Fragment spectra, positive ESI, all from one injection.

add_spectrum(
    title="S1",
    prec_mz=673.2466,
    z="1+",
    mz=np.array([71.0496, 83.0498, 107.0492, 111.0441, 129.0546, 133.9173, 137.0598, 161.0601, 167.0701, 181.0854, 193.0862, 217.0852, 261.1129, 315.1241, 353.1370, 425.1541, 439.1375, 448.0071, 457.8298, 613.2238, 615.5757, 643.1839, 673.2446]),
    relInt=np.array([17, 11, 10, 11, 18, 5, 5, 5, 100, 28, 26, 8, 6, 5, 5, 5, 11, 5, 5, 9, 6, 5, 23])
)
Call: Small ions: 129.0546 C6H9O3+, 111.0441 C6H7O2+, 107.0492 C7H7O+, 83.0498 C5H7O+, 71.0496 C4H7O+. No formula scored well. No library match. Observed at 3.1 min.

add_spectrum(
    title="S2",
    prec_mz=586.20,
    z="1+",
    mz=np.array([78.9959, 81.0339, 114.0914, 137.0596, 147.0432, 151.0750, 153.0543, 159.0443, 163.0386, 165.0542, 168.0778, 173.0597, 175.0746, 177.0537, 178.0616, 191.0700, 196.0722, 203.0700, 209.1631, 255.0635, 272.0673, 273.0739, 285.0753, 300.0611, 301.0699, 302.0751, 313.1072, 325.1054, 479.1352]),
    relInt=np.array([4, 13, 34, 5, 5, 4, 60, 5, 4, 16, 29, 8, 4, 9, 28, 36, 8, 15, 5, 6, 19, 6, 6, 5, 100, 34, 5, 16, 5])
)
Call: Small ions: 114.0914 C6H12NO+, 81.0339 C5H5O+. No formula scored well. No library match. Observed at 2.8 min.

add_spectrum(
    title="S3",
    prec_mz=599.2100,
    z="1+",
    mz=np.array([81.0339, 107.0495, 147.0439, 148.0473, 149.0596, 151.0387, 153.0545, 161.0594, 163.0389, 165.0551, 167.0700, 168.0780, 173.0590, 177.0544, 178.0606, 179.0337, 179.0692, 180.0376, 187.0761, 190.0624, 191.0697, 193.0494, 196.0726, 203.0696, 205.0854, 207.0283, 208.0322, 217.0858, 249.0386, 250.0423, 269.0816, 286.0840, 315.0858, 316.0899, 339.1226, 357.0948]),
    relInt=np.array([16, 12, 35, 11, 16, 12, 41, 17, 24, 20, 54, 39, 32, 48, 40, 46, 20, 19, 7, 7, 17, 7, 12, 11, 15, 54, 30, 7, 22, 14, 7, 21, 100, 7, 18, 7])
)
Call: Small ions: 107.0495 C7H7O+, 81.0339 C5H5O+. No formula scored well. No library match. Observed at 3.1 min.

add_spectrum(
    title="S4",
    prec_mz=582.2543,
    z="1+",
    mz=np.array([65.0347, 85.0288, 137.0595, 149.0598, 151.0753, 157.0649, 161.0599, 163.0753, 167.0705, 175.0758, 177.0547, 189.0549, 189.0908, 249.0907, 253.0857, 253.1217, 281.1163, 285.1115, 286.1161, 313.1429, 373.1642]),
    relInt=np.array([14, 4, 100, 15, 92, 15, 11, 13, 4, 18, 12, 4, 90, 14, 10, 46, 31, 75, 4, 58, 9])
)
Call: No formula scored well. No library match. Observed at 2.9 min.

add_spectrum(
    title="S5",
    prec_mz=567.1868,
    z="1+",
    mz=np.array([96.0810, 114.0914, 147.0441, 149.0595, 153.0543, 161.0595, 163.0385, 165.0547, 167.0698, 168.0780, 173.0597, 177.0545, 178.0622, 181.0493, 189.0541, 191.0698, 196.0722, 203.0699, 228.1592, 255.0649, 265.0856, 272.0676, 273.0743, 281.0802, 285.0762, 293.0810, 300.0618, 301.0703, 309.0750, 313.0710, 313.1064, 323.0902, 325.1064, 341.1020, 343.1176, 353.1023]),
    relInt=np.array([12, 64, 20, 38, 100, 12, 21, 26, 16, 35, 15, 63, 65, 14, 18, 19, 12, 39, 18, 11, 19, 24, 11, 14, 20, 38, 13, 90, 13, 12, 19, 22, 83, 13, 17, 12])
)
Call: Small ions: 114.0914 C6H12NO+, 96.0810 C6H10N+. No formula scored well. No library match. Observed at 2.7 min.

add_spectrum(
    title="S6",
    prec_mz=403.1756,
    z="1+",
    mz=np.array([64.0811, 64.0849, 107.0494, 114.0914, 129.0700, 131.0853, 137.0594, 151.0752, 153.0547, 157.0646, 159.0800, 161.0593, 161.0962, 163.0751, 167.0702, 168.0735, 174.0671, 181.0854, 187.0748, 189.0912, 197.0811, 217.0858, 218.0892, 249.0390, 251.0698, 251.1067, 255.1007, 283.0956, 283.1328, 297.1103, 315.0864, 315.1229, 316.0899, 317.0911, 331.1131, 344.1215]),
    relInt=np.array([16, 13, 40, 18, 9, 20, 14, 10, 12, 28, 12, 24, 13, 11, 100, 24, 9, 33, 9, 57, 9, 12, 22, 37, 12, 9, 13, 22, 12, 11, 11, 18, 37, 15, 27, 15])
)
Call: Small ions: 153.0547 C8H9O3+, 131.0853 C10H11+, 129.0700 C10H9+, 114.0914 C6H12NO+, 107.0494 C7H7O+. No formula scored well. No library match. Observed at 2.9 min.

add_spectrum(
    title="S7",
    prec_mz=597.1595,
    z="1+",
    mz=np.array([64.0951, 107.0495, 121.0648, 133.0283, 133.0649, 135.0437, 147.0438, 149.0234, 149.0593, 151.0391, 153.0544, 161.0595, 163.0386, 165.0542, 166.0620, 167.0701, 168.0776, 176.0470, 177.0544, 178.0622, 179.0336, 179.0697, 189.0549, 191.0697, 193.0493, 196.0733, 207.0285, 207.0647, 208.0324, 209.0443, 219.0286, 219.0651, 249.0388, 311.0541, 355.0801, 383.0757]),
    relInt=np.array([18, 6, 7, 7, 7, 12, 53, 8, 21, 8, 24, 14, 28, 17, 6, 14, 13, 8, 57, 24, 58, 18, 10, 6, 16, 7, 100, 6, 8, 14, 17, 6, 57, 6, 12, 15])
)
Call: Small ions: 121.0648 C8H9O+, 107.0495 C7H7O+. No formula scored well. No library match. Observed at 3.0 min.

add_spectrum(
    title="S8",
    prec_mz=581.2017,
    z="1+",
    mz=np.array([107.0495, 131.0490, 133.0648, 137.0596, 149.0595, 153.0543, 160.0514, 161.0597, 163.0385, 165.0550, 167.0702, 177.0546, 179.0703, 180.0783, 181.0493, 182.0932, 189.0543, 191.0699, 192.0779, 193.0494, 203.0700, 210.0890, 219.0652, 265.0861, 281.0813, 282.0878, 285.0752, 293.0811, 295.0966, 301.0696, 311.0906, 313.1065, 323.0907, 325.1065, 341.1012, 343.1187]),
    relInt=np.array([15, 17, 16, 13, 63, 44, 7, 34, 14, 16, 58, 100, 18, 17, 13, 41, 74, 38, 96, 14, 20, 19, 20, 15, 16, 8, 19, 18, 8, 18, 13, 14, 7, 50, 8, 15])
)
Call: Small ions: 107.0495 C7H7O+. No formula scored well. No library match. Observed at 3.0 min.

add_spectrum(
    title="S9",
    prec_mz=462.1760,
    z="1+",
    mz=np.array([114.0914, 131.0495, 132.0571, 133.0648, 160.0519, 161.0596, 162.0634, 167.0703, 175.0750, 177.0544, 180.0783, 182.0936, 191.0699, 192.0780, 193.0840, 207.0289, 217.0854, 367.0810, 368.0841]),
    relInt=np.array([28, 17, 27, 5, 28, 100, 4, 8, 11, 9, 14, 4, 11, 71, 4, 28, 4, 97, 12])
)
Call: Small ions: 114.0914 C6H12NO+. No formula scored well. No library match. Observed at 2.9 min.

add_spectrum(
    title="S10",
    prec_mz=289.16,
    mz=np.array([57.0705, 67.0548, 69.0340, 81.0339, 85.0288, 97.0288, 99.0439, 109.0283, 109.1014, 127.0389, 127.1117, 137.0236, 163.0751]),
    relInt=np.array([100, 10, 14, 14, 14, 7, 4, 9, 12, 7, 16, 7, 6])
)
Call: Small ions: 127.1117 C8H15O+, 109.1014 C8H13+, 97.0288 C5H5O2+, 85.0288 C4H5O2+, 81.0339 C5H5O+, 69.0340 C4H5O+, 67.0548 C5H7+, 57.0705 C4H9+. No formula scored well. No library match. Observed at 2.8 min.

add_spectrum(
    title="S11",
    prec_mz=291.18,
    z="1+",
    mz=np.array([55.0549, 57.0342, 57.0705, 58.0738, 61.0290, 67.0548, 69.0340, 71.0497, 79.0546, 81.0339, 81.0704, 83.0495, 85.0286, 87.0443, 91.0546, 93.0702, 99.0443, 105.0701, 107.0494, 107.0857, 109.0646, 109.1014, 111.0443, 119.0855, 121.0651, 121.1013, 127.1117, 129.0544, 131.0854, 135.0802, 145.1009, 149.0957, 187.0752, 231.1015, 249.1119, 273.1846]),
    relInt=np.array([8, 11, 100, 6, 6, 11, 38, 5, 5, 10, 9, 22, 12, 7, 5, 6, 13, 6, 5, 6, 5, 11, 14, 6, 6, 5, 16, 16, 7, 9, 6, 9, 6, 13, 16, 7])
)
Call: Small ions: 127.1117 C8H15O+, 121.0651 C8H9O+, 109.1014 C8H13+, 99.0443 C5H7O2+, 93.0702 C7H9+, 91.0546 C7H7+, 87.0443 C4H7O2+, 85.0286 C4H5O2+, 83.0495 C5H7O+, 81.0704 C6H9+, 81.0339 C5H5O+, 79.0546 C6H7+, 71.0497 C4H7O+, 69.0340 C4H5O+, 67.0548 C5H7+, 61.0290 C2H5O2+, 57.0705 C4H9+, 57.0342 C3H5O+, 55.0549 C4H7+. No formula scored well. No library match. Observed at 3.2 min.

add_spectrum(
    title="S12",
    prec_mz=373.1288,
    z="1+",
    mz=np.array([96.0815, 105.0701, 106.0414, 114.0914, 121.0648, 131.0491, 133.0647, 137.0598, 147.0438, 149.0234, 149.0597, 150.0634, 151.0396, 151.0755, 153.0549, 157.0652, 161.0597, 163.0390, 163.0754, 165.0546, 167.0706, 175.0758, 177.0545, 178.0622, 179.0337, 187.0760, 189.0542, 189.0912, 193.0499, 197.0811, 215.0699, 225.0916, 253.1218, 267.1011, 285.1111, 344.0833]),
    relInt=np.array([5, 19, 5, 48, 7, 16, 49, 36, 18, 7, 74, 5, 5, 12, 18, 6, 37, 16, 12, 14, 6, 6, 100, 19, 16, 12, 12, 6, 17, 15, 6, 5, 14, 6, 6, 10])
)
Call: Small ions: 153.0549 C8H9O3+, 121.0648 C8H9O+, 114.0914 C6H12NO+, 105.0701 C8H9+, 96.0815 C6H10N+. No formula scored well. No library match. Observed at 2.9 min.

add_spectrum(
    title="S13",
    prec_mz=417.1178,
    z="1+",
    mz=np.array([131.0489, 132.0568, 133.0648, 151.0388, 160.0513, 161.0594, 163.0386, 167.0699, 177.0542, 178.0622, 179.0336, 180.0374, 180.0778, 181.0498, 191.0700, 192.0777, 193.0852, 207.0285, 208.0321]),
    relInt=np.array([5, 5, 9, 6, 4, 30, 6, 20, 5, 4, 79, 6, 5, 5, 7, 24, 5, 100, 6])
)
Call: No formula scored well. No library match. Observed at 3.0 min.

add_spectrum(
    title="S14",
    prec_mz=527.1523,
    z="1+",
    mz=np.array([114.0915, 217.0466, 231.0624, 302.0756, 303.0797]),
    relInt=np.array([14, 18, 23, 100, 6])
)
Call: Small ions: 114.0915 C6H12NO+. No formula scored well. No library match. Observed at 2.8 min.

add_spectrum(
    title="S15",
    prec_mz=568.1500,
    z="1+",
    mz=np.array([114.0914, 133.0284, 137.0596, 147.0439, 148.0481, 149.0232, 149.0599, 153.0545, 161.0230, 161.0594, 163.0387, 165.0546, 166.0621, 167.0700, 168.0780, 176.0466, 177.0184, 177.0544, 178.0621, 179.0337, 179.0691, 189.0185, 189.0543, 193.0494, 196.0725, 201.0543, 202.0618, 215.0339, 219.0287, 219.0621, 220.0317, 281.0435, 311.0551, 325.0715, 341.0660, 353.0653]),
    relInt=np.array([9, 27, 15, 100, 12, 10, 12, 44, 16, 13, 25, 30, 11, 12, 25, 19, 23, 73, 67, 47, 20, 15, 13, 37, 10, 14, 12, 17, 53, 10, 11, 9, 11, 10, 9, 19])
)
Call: Best ion formula, uncertain: C29H27O12+. What was isolated is the M+1 isotope of that ion. Estimated probability 0.56. Observed at 3.0 min.

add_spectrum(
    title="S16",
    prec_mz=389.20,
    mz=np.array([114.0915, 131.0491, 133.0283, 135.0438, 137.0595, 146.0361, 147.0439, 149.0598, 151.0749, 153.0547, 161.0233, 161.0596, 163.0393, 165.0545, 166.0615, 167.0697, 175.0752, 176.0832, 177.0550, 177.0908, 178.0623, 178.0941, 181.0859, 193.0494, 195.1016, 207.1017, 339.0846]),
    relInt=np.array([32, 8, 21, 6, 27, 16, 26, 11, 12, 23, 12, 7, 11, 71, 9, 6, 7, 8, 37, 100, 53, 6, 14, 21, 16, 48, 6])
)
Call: Small ions: 153.0547 C8H9O3+, 114.0915 C6H12NO+. No formula scored well. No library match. Observed at 2.7 min.

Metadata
Organism or sample type: Euphorbiaceae
MS platform: Q-Exactive Plus
Preparation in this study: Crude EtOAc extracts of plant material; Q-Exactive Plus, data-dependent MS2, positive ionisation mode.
Sample: setting: New Caledonia; extract: ethyl acetate; method: Q-Exactive Plus, ddMS2, positive mode; material: plant crude extract
Project: New Caledonian Euphorbiaceae part1
Repository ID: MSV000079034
